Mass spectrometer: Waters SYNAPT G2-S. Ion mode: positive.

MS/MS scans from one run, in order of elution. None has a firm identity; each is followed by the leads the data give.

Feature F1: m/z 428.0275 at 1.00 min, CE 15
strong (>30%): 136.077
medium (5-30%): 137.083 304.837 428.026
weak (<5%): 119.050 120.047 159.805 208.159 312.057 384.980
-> The ion is C10H15N5O10PS+. A better scan would help confirm this.

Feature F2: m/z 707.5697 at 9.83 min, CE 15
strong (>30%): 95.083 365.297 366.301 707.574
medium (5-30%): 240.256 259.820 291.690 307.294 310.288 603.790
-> Tentative composition C38H76N4NaO6+. This ion alone may not settle the call.

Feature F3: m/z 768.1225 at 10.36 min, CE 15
strong (>30%): 261.150
medium (5-30%): 136.085 [C7H10N3+] 262.153 428.055 768.122 [C21H37N7O16P3S+ precursor]
weak (<5%): 132.071 159.082 243.141 263.145 429.055
-> [M+H]+ of C21H36N7O16P3S; best candidate, uncertain: Coenzyme a, CC(C)(COP(=O)(O)OP(=O)(O)OCC1OC(n2cnc3c(N)ncnc32)C(O)C1OP(=O)(O)O)C(O)C(=O)NCCC(=O)NCCS. A better scan would help confirm this.
Possible structures for C21H36N7O16P3S [M+H]+ (probability): 70% Coenzyme a, CC(C)(COP(=O)(O)OP(=O)(O)OCC1OC(n2cnc3c(N)ncnc32)C(O)C1OP(=O)(O)O)C(O)C(=O)NCCC(=O)NCCS | 7% CC(C)(COP(=O)(O)OP(=O)(O)OCC1OC(n2cnc3c(N)ncnc32)C(OP(=O)(O)O)C1O)C(O)C(=O)NCCC(=O)NCCS | 6% CC(C)(CC(O)C(=O)NCCC(=O)NCCS)OP(=O)(O)OP(=O)(O)OCC1OC(n2cnc3c(N)ncnc32)C(O)C1OP(=O)(O)O | 4% CC(C)(COP(=O)(OCC1OC(n2cnc3c(N)ncnc32)C(O)C1OP(=O)(O)O)OP(=O)(O)O)C(O)C(=O)NCCC(=O)NCCS | 13% something else

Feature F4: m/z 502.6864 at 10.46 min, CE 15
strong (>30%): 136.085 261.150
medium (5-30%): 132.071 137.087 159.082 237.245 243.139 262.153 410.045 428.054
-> Likely multiply charged ion. This ion alone may not settle the call.

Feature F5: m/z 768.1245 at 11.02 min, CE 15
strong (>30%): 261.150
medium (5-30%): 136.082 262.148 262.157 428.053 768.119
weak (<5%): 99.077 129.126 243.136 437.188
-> [M+H]+ of C21H36N7O16P3S; best candidate, uncertain: Coenzyme a, CC(C)(COP(=O)(O)OP(=O)(O)OCC1OC(n2cnc3c(N)ncnc32)C(O)C1OP(=O)(O)O)C(O)C(=O)NCCC(=O)NCCS. A better scan would help confirm this.
Possible structures for C21H36N7O16P3S [M+H]+ (probability): 70% Coenzyme a, CC(C)(COP(=O)(O)OP(=O)(O)OCC1OC(n2cnc3c(N)ncnc32)C(O)C1OP(=O)(O)O)C(O)C(=O)NCCC(=O)NCCS | 6% CC(C)(COP(=O)(O)OP(=O)(O)OCC1OC(n2cnc3c(N)ncnc32)C(OP(=O)(O)O)C1O)C(O)C(=O)NCCC(=O)NCCS | 3% CC(C)(CC(O)C(=O)NCCC(=O)NCCS)OP(=O)(O)OP(=O)(O)OCC1OC(n2cnc3c(N)ncnc32)C(O)C1OP(=O)(O)O | 21% something else

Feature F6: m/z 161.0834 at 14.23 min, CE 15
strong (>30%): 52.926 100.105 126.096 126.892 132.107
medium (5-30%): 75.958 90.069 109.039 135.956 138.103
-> Unknown.

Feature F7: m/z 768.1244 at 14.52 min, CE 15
strong (>30%): 261.150
medium (5-30%): 89.064 114.059 136.086 [C7H10N3+] 263.142 428.056 455.103 482.981 536.375 768.130
-> [M+H]+ of C21H36N7O16P3S; best candidate, uncertain: Coenzyme a, CC(C)(COP(=O)(O)OP(=O)(O)OCC1OC(n2cnc3c(N)ncnc32)C(O)C1OP(=O)(O)O)C(O)C(=O)NCCC(=O)NCCS. A better scan would help confirm this.
Possible structures for C21H36N7O16P3S [M+H]+ (probability): 51% Coenzyme a, CC(C)(COP(=O)(O)OP(=O)(O)OCC1OC(n2cnc3c(N)ncnc32)C(O)C1OP(=O)(O)O)C(O)C(=O)NCCC(=O)NCCS | 12% CC(C)(CC(O)C(=O)NCCC(=O)NCCS)OP(=O)(O)OP(=O)(O)OCC1OC(n2cnc3c(N)ncnc32)C(O)C1OP(=O)(O)O | 10% CC(C)(COP(=O)(O)OP(=O)(O)OCC1OC(n2cnc3c(N)ncnc32)C(OP(=O)(O)O)C1O)C(O)C(=O)NCCC(=O)NCCS | 4% CC(C)(COP(=O)(OCC1OC(n2cnc3c(N)ncnc32)C(O)C1OP(=O)(O)O)OP(=O)(O)O)C(O)C(=O)NCCC(=O)NCCS | 23% something else

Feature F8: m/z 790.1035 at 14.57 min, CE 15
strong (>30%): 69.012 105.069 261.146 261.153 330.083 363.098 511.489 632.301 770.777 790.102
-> The ion is C21H36N7NaO16P3S+. This ion alone may not settle the call. Much of the strong signal is not assigned to this ion.

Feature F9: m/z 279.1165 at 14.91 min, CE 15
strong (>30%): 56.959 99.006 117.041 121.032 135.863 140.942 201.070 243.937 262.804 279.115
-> Precursor loses C6H6 to 201.070.
